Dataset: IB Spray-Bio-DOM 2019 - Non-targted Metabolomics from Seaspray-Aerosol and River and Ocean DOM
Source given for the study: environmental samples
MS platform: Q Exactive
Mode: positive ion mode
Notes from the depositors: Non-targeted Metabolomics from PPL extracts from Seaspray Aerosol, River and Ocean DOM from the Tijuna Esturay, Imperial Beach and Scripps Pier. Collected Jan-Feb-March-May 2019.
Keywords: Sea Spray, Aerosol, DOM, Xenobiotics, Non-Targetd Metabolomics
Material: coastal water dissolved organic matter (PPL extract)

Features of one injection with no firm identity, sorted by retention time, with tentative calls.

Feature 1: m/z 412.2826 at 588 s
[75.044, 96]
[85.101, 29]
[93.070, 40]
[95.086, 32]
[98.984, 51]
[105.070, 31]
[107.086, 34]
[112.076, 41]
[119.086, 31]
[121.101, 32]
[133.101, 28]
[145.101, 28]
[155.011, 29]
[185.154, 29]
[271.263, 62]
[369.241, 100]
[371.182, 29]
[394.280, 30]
Tentatively the lipid LPE O-14:0 (C19H42NO6P, [M+H]+). Confidence 0.51.
Peak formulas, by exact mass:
75.044 = C3H7O2+
85.101 = C6H13+
93.070 = C7H9+
95.086 = C7H11+
98.984 = H4O4P+
105.070 = C8H9+
107.086 = C8H11+
112.076 = C6H10NO+
119.086 = C9H11+
121.101 = C9H13+
133.101 = C10H13+
145.101 = C11H13+
155.011 = C3H8O5P+
185.154 = C11H21O2+
271.263 = C17H35O2+
369.241 = C17H38O6P+

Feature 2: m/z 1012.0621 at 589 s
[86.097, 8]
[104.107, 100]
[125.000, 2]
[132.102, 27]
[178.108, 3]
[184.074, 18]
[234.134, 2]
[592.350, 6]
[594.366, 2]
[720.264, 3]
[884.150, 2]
By mass alone: 132.102 C6H14NO2+, 104.107 C5H14NO+, 86.097 C5H12N+.

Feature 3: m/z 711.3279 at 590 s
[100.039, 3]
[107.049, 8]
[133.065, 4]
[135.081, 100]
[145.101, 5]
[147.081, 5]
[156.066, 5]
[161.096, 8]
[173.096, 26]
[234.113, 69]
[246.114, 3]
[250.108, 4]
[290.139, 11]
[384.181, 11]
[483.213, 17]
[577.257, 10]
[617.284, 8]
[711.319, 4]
Tentative composition C41H47N2O9+. Confidence 0.71.
Peak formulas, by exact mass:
107.049 = C7H7O+
135.081 = C9H11O+
145.101 = C11H13+
147.081 = C10H11O+
156.066 = C7H10NO3+
161.096 = C11H13O+
173.096 = C12H13O+
234.113 = C13H16NO3+
290.139 = C16H20NO4+
384.181 = C22H26NO5+
483.213 = C26H31N2O7+
577.257 = C32H37N2O8+
617.284 = C35H41N2O8+

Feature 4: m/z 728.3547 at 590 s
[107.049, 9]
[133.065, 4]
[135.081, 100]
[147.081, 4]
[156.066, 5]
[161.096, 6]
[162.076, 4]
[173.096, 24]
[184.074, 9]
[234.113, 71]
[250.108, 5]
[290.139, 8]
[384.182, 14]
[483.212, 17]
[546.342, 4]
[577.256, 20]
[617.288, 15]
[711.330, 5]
Ion C41H50N3O9+, likely [M+NH4]+ of C41H46N2O9; structure open. Class: Benzene and substituted derivatives. Confidence 0.88.
Peak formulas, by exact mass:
107.049 = C7H7O+
133.065 = C9H9O+
135.081 = C9H11O+
147.081 = C10H11O+
156.066 = C7H10NO3+
161.096 = C11H13O+
162.076 = C6H12NO4+
173.096 = C12H13O+
234.113 = C13H16NO3+
250.108 = C13H16NO4+
290.139 = C16H20NO4+
384.182 = C22H26NO5+
483.212 = C26H31N2O7+
577.256 = C32H37N2O8+
711.330 = C41H47N2O9+

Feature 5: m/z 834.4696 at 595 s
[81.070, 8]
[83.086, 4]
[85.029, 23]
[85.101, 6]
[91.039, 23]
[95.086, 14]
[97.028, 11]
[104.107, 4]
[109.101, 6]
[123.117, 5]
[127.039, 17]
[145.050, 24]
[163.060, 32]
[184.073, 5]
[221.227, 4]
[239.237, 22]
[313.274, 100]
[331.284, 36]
Ion C37H72NO19+, likely [M+NH4]+ of C37H68O19; structure open. Confidence 0.86.
Peak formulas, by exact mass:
81.070 = C6H9+
83.086 = C6H11+
85.029 = C4H5O2+
85.101 = C6H13+
91.039 = C3H7O3+
95.086 = C7H11+
97.028 = C5H5O2+
109.101 = C8H13+
123.117 = C9H15+
127.039 = C6H7O3+
145.050 = C6H9O4+
163.060 = C6H11O5+
239.237 = C16H31O+
313.274 = C19H37O3+
331.284 = C19H39O4+

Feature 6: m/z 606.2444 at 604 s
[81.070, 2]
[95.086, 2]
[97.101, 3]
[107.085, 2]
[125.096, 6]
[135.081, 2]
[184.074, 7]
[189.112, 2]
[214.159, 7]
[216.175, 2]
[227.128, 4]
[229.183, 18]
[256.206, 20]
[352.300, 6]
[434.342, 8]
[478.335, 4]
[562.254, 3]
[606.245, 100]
Neutral losses: CO2 to 562.254. By mass alone: 135.081 C9H11O+, 125.096 C8H13O+, 107.085 C8H11+, 97.101 C7H13+, 95.086 C7H11+, 81.070 C6H9+.

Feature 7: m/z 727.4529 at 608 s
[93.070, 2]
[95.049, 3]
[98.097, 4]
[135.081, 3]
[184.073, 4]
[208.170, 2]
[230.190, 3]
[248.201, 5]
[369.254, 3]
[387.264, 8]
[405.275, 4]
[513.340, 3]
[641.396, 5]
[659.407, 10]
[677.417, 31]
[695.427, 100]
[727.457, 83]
Neutral losses: CH4O to 695.427. Ranked ion formulas (unconfirmed): C41H63N2O9+ (score 0.18, explains 97%).

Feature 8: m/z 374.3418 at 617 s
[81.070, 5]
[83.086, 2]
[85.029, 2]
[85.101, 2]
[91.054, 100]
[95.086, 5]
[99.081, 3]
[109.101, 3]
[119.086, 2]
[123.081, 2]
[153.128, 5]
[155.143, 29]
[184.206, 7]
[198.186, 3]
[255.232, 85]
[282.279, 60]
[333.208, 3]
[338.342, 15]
By mass alone: 155.143 C10H19O+, 95.086 C7H11+, 91.054 C7H7+.

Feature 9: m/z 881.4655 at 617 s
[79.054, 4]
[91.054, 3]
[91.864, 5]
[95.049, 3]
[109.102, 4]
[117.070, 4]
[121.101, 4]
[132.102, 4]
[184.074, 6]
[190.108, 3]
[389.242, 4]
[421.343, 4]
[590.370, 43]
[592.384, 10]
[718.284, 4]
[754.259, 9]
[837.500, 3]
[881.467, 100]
By mass alone: 132.102 C6H14NO2+, 121.101 C9H13+, 117.070 C9H9+, 109.102 C8H13+, 95.049 C6H7O+, 91.054 C7H7+, 79.054 C6H7+.

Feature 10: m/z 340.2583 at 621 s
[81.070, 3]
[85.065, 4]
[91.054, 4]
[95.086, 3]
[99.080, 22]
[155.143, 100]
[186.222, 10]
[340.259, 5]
Tentative composition C21H37ClN+. The selected precursor is its M+2 isotope peak.

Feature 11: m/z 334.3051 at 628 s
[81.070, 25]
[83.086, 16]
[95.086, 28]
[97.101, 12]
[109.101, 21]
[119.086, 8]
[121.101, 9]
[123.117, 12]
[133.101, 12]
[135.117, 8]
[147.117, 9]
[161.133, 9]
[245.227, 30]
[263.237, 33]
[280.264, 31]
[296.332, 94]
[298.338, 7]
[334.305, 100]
By mass alone: 133.101 C10H13+, 123.117 C9H15+, 121.101 C9H13+, 119.086 C9H11+, 109.101 C8H13+, 97.101 C7H13+, 95.086 C7H11+, 83.086 C6H11+, 81.070 C6H9+.

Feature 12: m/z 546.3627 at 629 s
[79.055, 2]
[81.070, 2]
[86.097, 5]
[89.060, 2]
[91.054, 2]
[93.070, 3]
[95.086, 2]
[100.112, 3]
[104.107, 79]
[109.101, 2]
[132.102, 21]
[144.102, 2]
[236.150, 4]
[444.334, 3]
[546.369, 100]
By mass alone: 132.102 C6H14NO2+, 104.107 C5H14NO+, 86.097 C5H12N+. Ranked ion formulas (unconfirmed): C28H52NO9+ (score 0.40, explains 97%).

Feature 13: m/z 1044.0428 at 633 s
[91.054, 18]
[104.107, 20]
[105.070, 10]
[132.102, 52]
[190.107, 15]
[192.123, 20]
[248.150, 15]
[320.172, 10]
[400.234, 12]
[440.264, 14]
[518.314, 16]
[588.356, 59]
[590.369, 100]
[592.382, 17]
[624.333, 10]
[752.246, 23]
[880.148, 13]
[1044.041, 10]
By mass alone: 132.102 C6H14NO2+, 105.070 C8H9+, 104.107 C5H14NO+, 91.054 C7H7+.

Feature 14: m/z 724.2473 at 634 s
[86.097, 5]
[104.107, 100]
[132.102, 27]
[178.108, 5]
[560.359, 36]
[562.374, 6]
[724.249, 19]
By mass alone: 132.102 C6H14NO2+, 104.107 C5H14NO+.

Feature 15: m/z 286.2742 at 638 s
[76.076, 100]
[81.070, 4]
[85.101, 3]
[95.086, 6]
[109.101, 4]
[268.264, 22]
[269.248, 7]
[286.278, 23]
[M+H]+ of C17H35NO2; a weak lead is N-(2-hydroxypropyl)tetradecanamide, CCCCCCCCCCCCCC(=O)NCC(C)O or something close to it. Class: Fatty Acyls. Confidence 0.63.
Ranked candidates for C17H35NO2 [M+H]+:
N-(2-hydroxypropyl)tetradecanamide, CCCCCCCCCCCCCC(=O)NCC(C)O: 63%
something else: 37%
Peak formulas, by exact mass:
76.076 = C3H10NO+
95.086 = C7H11+
268.264 = C17H34NO+
269.248 = C17H33O2+
